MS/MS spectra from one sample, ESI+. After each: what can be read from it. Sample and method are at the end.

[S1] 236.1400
142.1230	100	C8H16NO+ (loss of C3H7ClO)
236.1408	84	C11H23ClNO2+ precursor
136.0528	63	C5H11ClNO+
57.0705	16	C4H9+
172.9773	16
213.9225	16
102.0911	10	C5H12NO+
84.9602	8
63.0005	8	C2H4Cl+
Assignment: Best ion formula, uncertain: C11H23ClNO2+. (p = 0.66). Elutes at 2.9 min.
Ranked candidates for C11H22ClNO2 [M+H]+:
CC1(C)CC(O)CC(C)(C)N1OCCCl (in silico): 0.20
not listed: 0.80

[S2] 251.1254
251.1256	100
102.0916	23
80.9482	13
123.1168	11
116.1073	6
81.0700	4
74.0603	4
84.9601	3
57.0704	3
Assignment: Best ion formula, uncertain: C12H20NaO4+. This scan alone may not settle the call. Elutes at 2.8 min.

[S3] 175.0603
69.0338	100	C4H5O+
83.0494	68	C5H7O+ (loss of C2H4O4)
151.9380	49
87.0442	48	C4H7O2+ (loss of C3H4O3)
147.0657	42	C6H11O4+ (loss of CO)
129.0547	39	C6H9O3+ (loss of CH2O2)
85.0286	35	C4H5O2+ (loss of C3H6O3)
111.0443	29	C6H7O2+ (loss of CH2O2 + H2O)
99.0444	23	C5H7O2+ (loss of C2H4O3)
55.0548	21	C4H7+
92.9005	17
74.9313	17
103.0389	16	C4H7O3+ (loss of C3H4O2)
133.9270	15
175.0605	15	C7H11O5+ precursor
81.0338	9	C5H5O+ (loss of C2H6O4)
125.0026	7
84.9599	7
57.0342	7	C3H5O+
61.0289	7	C2H5O2+
71.0494	6	C4H7O+
134.0127	6
118.0860	6
92.9498	5
116.0017	5
158.0021	4
131.0152	4
78.0989	4
Assignment: Ion C7H11O5+, likely [M+H]+ of C7H10O5; structure open. (p = 0.72). Elutes at 2.9 min.
Ranked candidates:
O=COC1COC2C(O)COC12 as [M+H]+: 0.41
[2-(3,4-dihydroxyoxolan-2-yl)-2-hydroxyethyl] formate, O=COCC(O)C1OCC(O)C1O as [M+H-H2O]+: 0.06
3,5,10,11-tetraoxatricyclo[6.2.1.02,6]undecan-7-ol, OC1C2COC(O2)C2OCOC12 as [M+H]+: 0.06
not listed: 0.47

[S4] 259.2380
214.1809	100	C12H24NO2+ (loss of C2H7N)
161.1331	41
95.0859	30	C7H11+
81.0703	26	C6H9+
179.1440	16
197.1544	15
172.9532	13
215.1649	12
194.9409	9
178.8212	7
133.1013	7	C10H13+
55.0121	6
Assignment: Ion C14H31N2O2+, likely [M+H]+ of C14H30N2O2; structure open. This scan alone may not settle the call. (p = 0.75). Elutes at 3.0 min.

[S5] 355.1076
305.0696	100	C13H13N4O3S+ (loss of CH6O2)
259.1188	87	C13H15N4O2+ (loss of CH4O3S)
89.0600	21	C4H9O2+
244.0946	16	C9H14N3O5+
243.0876	16	C12H11N4O2+
308.9001	16
73.0290	14	C3H5O2+
306.0739	9
257.1043	8	C13H13N4O2+ (loss of CH6O3S)
133.0860	5	C6H13O3+
168.0758	4
80.9484	4
82.8671	3
Assignment: Best ion formula, uncertain: C14H19N4O5S+. (p = 0.69). Elutes at 2.9 min.

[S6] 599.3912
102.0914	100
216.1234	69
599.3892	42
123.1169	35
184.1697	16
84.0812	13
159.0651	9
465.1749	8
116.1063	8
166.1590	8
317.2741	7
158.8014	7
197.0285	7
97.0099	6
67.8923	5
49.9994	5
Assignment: Fragments with one fitting formula: 166.1590 C11H20N+, 123.1169 C9H15+, 84.0812 C5H10N+. Tentative formulas, best first: C31H55N2O9+ (score 0.28, explains 78%). Elutes at 3.0 min.

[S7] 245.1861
245.1862	100	C12H25N2O3+ precursor
85.0398	49	C3H5N2O+
170.1542	46	C10H20NO+ (loss of C2H5NO2)
109.1012	33	C8H13+
57.0705	31	C4H9+
142.1591	29	C9H20N+
127.1117	27	C8H15O+
60.0448	23	C2H6NO+
87.0555	19	C3H7N2O+
185.1542	15	C11H21O2+ (loss of CH4N2O)
74.0605	13	C3H8NO+
197.1176	13
179.1075	13
69.0703	11	C5H9+
123.1170	11	C9H15+
67.0546	11	C5H7+
184.1708	10	C11H22NO+ (loss of CH3NO2)
61.0403	4
117.0658	4	C4H9N2O2+
95.0860	4	C7H11+
107.0858	4	C8H11+
240.9100	4
84.9602	4
81.0703	4	C6H9+
173.1166	4	C9H17O3+ (loss of C3H8N2)
196.1344	4	C11H18NO2+ (loss of CH7NO)
103.0504	4	C3H7N2O2+
83.0494	3	C5H7O+
Assignment: Best ion formula, uncertain: C12H25N2O3+. (p = 0.65). Elutes at 2.8 min.

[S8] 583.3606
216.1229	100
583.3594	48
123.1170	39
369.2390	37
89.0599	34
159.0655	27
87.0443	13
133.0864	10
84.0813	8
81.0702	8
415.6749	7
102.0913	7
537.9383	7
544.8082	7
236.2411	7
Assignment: Fragments with one fitting formula: 133.0864 C6H13O3+, 123.1170 C9H15+, 89.0599 C4H9O2+, 87.0443 C4H7O2+, 84.0813 C5H10N+, 81.0702 C6H9+. Commonly read as 89.0599 (polyethylene glycol unit), though other structures fit. Elutes at 2.8 min.

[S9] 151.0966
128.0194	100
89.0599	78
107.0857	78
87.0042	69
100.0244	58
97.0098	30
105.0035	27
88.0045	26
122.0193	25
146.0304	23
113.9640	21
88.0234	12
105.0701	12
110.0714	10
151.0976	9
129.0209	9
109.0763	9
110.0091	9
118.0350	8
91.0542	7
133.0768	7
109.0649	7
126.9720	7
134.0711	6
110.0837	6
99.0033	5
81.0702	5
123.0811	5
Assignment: Composition C6H15O4+; not identified further. Much of the strong signal is not assigned to this ion. Elutes at 3.0 min.

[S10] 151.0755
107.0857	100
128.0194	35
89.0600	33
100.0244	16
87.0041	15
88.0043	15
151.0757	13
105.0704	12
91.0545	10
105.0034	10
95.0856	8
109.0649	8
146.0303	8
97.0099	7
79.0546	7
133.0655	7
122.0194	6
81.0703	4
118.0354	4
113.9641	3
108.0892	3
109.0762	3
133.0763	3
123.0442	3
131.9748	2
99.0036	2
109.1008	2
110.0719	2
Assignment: Composition C9H11O2+; not identified further. This scan alone may not settle the call. Elutes at 3.0 min.

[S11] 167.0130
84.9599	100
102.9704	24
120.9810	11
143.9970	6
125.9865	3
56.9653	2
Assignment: Reads as inorganic or metal-containing ion. (p = 0.80). Elutes at 2.8 min.

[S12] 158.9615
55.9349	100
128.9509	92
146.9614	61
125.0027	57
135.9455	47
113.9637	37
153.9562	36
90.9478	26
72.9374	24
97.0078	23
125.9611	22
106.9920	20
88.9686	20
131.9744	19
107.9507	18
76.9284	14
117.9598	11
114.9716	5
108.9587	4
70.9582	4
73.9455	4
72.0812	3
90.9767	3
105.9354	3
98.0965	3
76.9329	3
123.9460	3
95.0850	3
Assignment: Reads as inorganic or metal-containing ion. (p = 0.80). Elutes at 3.0 min.

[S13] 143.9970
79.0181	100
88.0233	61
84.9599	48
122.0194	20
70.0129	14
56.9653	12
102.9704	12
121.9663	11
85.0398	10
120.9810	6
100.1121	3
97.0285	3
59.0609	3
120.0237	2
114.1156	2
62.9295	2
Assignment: Fragments with one fitting formula: 79.0181 C5H3O+. Elutes at 2.9 min.

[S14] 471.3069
471.3072	100	C24H43N2O7+ precursor
371.2182	50	C18H31N2O6+
202.1076	35	C9H16NO4+
123.1173	23	C9H15+
324.2179	23	C18H30NO4+
89.0600	16
162.0765	15	C6H12NO4+
87.0445	7	C4H7O2+
302.1962	6	C15H28NO5+
81.0701	6	C6H9+
102.0914	6	C5H12NO+
56.0500	5	C3H6N+
84.0447	5	C4H6NO+
145.0504	5	C6H9O4+
133.0867	5
331.1867	5	C15H27N2O6+
59.0497	4	C3H7O+
184.1697	4	C11H22NO+
125.0961	4	C8H13O+
424.3113	4
85.0650	3	C5H9O+
102.0003	3
322.1498	3
57.0704	3	C4H9+
56.0625	3
83.0644	3
69.9150	2
Assignment: Best ion formula, uncertain: C24H43N2O7+. (p = 0.78). Elutes at 3.0 min.

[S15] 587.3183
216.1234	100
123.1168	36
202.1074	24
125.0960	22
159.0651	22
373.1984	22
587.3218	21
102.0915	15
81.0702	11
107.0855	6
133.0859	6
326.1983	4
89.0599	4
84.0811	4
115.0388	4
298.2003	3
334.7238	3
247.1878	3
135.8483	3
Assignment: Fragments with one fitting formula: 123.1168 C9H15+, 107.0855 C8H11+, 81.0702 C6H9+. Tentative formulas, best first: C28H47N2O11+ (score 0.10, explains 92%). Elutes at 2.9 min.

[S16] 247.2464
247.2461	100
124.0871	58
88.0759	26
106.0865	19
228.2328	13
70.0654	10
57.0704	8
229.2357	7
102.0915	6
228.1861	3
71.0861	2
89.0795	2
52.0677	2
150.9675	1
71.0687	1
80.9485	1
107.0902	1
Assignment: Composition C14H32NO2+; not identified further. What was isolated is the M+1 isotope of that ion. (p = 0.92). Elutes at 3.0 min.

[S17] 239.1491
89.0599	100	C4H9O2+
133.0861	48	C6H13O3+
163.0765	18
105.0340	10	C7H5O+
73.0289	8	C3H5O2+
87.0449	6	C4H7O2+
239.1507	5	C10H23O6+ precursor
81.0706	5	C6H9+
107.0708	4	C4H11O3+
153.1581	4
69.0708	4
125.0670	4
Assignment: Tentatively pentaethylene glycol, OCCOCCOCCOCCOCCO (C10H22O6, [M+H]+). Class: Organooxygen compounds. (p = 0.64). Elutes at 3.0 min.
Ranked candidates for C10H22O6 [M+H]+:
pentaethylene glycol, OCCOCCOCCOCCOCCO: 0.64
not listed: 0.36

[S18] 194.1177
194.1178	100	C11H16NO2+ precursor
135.0442	53	C8H7O2+ (loss of C3H9N)
58.0656	18	C3H8N+
89.0599	3
107.0493	2	C7H7O+ (loss of C4H9NO)
136.0474	2
Assignment: Ion C11H16NO2+, likely [M]+ of C11H16NO2; structure open. (p = 0.88). Elutes at 2.7 min.
Ranked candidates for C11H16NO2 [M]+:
(4-carboxyphenyl)methyl-trimethylazanium, C[N+](C)(C)Cc1ccc(C(=O)O)cc1: 0.57
(3-carboxyphenyl)methyl-trimethylazanium, C[N+](C)(C)Cc1cccc(C(=O)O)c1: 0.06
not listed: 0.37

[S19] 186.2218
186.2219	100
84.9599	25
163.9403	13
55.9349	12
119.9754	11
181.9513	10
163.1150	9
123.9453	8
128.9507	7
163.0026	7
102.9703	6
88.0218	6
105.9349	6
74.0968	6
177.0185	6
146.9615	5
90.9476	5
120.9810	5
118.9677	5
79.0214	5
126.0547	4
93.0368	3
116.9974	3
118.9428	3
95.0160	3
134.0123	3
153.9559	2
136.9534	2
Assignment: Composition C12H28N+; not identified further. This scan alone may not settle the call. Elutes at 2.8 min.

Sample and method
Source given for the study: environmental samples
MS platform: Q Exactive
Preparation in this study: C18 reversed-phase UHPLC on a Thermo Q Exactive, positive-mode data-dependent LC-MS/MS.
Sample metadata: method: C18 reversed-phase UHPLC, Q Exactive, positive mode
Project: EMP 500 Metabolomics
Tags: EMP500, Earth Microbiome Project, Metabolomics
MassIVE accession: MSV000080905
